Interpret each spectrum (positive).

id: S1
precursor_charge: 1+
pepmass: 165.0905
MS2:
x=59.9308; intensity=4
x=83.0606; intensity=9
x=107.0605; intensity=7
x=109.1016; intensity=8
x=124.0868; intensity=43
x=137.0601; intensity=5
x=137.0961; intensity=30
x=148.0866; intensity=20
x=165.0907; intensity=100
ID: Ion C10H13O2+, likely [M+H]+ of C10H12O2; structure open. Retention time: 619 s.

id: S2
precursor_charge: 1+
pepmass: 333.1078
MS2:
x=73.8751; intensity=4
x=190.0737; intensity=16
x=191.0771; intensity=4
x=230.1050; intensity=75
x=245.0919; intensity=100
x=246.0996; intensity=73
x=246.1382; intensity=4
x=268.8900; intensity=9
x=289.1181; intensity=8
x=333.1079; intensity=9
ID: Tentative formulas, best first: C16H17N2O6+, score 0.89. If right, neutral C16H16N2O6, [M+H]+. Under C16H17N2O6+: main product ions: 289.1181 C15H17N2O4+, 245.0919 C13H13N2O3+. Retention time: 48 s.

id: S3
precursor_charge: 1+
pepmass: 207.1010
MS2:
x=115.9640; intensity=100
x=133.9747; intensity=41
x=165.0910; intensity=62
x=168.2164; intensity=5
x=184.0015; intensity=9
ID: Tentative composition C12H15O3+. Much of the strong signal is not assigned to this ion. Retention time: 619 s.

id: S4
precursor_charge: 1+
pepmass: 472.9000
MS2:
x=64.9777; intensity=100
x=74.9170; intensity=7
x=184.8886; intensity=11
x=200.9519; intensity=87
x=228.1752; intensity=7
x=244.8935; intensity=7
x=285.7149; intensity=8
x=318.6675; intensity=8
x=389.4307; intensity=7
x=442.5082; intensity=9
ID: Reads as inorganic or metal-containing ion. Retention time: 517 s.

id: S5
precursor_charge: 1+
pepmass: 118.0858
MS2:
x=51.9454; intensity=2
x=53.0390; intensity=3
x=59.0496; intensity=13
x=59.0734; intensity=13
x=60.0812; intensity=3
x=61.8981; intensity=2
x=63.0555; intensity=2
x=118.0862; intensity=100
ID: Tentative composition C5H12NO2+. Retention time: 619 s.
Annotated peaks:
  53.0390 C4H5+ loss of CH7NO2
  59.0496 C3H7O+ loss of C2H5NO
  60.0812 C3H10N+ loss of C2H2O2
  118.0862 C5H12NO2+ precursor

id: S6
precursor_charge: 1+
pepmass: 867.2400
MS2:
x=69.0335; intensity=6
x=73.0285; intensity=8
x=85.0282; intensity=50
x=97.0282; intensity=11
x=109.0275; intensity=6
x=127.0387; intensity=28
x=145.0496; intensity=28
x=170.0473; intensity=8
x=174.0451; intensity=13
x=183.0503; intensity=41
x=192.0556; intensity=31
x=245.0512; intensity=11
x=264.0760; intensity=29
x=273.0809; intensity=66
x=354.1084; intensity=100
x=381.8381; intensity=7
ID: By mass alone: 145.0496 C6H9O4+, 127.0387 C6H7O3+, 97.0282 C5H5O2+, 85.0282 C4H5O2+, 73.0285 C3H5O2+, 69.0335 C4H5O+. Retention time: 17 s.

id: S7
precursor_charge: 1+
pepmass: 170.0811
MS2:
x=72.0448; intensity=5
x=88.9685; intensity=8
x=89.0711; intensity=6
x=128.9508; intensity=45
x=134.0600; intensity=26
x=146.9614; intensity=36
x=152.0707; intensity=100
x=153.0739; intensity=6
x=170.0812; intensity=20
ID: Ion C8H12NO3+, likely [M+H]+ of C8H11NO3; structure open. Retention time: 48 s.
Annotated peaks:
  72.0448 C3H6NO+ loss of C5H6O2
  134.0600 C8H8NO+ loss of 2 H2O
  152.0707 C8H10NO2+ loss of H2O
  170.0812 C8H12NO3+ precursor
Candidates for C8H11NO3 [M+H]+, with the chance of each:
  Norepinephrine, NCC(O)c1ccc(O)c(O)c1, p=17%
  pyridoxine, Cc1ncc(CO)c(CO)c1O, p=5%
  none of these, p=78%

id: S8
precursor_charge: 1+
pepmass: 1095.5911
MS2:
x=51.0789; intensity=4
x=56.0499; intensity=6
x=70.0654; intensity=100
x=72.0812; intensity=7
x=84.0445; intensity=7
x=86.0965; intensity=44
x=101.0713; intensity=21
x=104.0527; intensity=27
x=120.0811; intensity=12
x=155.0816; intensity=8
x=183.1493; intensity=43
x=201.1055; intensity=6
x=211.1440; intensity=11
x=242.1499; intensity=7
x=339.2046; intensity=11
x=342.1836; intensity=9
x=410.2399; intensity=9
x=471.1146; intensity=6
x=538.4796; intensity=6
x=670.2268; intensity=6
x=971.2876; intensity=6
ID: By mass alone: 155.0816 C7H11N2O2+, 120.0811 C8H10N+, 101.0713 C4H9N2O+, 86.0965 C5H12N+, 84.0445 C4H6NO+, 72.0812 C4H10N+, 70.0654 C4H8N+, 56.0499 C3H6N+. Often a marker: 86.0965 (leucine or isoleucine immonium), 70.0654 (proline immonium); isomers are possible. Retention time: 253 s.

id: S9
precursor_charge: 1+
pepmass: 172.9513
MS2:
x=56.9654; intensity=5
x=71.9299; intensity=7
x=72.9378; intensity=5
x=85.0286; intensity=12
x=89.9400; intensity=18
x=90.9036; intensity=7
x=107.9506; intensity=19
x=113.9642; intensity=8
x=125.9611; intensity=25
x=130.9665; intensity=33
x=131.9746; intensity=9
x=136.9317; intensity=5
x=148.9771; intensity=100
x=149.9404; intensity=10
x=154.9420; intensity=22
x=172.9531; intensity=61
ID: Reads as inorganic or metal-containing ion. Retention time: 39 s.

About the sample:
Mass spectrometer: Q Exactive
Preparation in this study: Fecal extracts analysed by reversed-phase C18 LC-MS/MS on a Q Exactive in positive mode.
Run details: run type: medium control
Dataset: ONR Primary - Rat - fecal
